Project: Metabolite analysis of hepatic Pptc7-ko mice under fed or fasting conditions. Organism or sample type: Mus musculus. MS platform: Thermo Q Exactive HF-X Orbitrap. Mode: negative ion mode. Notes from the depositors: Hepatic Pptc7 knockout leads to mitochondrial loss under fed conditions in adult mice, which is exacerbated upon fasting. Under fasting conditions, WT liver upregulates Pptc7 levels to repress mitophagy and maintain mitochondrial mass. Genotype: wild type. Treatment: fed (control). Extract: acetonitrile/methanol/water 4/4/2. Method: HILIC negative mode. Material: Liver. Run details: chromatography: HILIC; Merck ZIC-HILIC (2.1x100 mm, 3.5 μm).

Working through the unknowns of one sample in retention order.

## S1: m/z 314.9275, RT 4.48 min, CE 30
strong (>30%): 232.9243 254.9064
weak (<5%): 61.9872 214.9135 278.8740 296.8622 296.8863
Likely inorganic or metal-containing ion. Estimated probability 0.80.

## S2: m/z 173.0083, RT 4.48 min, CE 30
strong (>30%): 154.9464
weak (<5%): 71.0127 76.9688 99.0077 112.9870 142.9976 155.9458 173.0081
Ion formula C6H5O6-; adduct and structure open. This scan alone may not settle the call. Much of the strong signal is not assigned to this ion. The spectrum may be mixed.

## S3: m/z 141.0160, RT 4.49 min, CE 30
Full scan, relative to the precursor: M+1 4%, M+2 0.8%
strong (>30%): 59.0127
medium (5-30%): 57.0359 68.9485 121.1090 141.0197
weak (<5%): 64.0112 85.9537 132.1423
Ion formula probably C4H6NaO4-. This ion alone may not settle the call. Estimated probability 0.53.
Fragment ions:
- 59.0127: C2H3O2- loss of C2H3NaO2

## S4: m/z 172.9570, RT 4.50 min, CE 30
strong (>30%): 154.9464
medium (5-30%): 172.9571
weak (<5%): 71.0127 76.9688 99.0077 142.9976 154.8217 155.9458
Likely inorganic or metal-containing ion. Estimated probability 0.80.

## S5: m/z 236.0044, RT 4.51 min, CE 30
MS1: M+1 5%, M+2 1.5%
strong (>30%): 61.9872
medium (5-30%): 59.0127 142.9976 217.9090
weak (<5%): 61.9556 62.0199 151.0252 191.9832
Ranked ion formulas (unconfirmed): C6H6NO9- (69% of fragment height); C7H10NO4S2- (74% of fragment height). Assuming C6H6NO9-: main product ions: 142.9976 C5H3O5-, 59.0127 C2H3O2-. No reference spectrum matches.

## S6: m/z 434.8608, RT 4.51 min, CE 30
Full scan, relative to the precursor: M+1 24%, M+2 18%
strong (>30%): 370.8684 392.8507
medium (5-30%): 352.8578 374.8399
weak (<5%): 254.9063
Likely inorganic or metal-containing ion. Estimated probability 0.80.

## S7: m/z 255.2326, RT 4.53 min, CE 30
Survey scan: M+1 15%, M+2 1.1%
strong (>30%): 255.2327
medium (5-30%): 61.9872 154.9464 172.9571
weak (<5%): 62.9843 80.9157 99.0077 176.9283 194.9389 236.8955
Ion formula probably C16H31O2-. This scan alone may not settle the call.

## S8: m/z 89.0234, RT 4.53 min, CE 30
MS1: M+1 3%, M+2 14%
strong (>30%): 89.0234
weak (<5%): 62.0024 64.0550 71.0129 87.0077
Ion formula probably C3H5O3-.
